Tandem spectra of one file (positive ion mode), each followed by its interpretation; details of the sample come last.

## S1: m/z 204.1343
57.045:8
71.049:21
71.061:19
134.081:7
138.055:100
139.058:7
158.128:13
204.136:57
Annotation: By mass alone: 158.128 C7H16N3O+, 134.081 C5H12NO3+, 71.061 C3H7N2+, 71.049 C4H7O+, 57.045 C2H5N2+. Formula: undetermined. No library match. Elutes at 10.3 min.

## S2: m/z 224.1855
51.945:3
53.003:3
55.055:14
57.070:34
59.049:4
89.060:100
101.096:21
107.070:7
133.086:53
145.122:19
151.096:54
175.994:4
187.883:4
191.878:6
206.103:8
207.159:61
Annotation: By mass alone: 107.070 C4H11O3+. Formula: undetermined. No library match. Elutes at 10.3 min.

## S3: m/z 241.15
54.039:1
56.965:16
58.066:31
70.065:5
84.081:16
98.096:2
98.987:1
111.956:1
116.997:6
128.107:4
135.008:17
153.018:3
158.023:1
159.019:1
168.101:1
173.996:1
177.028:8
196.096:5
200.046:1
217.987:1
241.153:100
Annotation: By mass alone: 98.096 C6H12N+, 84.081 C5H10N+, 58.066 C3H8N+. Formula: undetermined. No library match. Elutes at 10.3 min.

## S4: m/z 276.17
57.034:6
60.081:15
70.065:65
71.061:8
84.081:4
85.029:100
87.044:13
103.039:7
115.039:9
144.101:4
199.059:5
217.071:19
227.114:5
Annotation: By mass alone: 87.044 C4H7O2+, 85.029 C4H5O2+, 71.061 C3H7N2+, 70.065 C4H8N+, 60.081 C3H10N+, 57.034 C3H5O+. Formula: undetermined. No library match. Elutes at 10.3 min.

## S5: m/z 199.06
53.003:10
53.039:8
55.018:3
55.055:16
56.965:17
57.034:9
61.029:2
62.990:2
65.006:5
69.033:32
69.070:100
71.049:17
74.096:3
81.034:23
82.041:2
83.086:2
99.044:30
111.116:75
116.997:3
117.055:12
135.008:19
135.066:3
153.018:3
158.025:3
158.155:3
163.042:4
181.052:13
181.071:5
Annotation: By mass alone: 117.055 C5H9O3+, 99.044 C5H7O2+, 81.034 C5H5O+, 71.049 C4H7O+, 69.070 C5H9+, 69.033 C4H5O+, 57.034 C3H5O+, 55.055 C4H7+, 53.039 C4H5+. Formula: undetermined. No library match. Elutes at 10.3 min.

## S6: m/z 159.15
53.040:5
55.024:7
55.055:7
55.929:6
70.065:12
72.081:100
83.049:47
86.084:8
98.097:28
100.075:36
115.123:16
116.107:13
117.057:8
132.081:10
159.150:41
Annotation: By mass alone: 115.123 C6H15N2+, 98.097 C6H12N+, 72.081 C4H10N+, 70.065 C4H8N+, 55.055 C4H7+. Formula: undetermined. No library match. Elutes at 10.3 min.

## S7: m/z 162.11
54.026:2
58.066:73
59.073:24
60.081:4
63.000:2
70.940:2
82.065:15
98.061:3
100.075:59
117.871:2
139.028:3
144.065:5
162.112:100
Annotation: Formula: undetermined. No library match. Elutes at 10.3 min.

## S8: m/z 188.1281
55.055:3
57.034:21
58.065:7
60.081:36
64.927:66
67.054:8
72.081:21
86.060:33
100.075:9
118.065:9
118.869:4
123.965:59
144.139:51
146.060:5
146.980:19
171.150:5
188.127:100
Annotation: By mass alone: 144.139 C8H18NO+, 86.060 C4H8NO+, 72.081 C4H10N+, 67.054 C5H7+, 60.081 C3H10N+, 58.065 C3H8N+, 57.034 C3H5O+, 55.055 C4H7+. Formula: undetermined. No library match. Elutes at 10.3 min.

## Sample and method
Species: Homo sapiens
MS platform: Q Exactive
Preparation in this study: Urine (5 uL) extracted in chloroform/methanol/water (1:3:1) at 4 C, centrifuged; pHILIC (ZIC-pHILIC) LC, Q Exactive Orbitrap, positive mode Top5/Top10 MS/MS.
Run details: clinical group: resistant hypertension patients; material: urine; extract: chloroform/methanol/water (1:3:1); method: pHILIC, Q Exactive, positive mode MS/MS; smoking: NonSmoker
Study: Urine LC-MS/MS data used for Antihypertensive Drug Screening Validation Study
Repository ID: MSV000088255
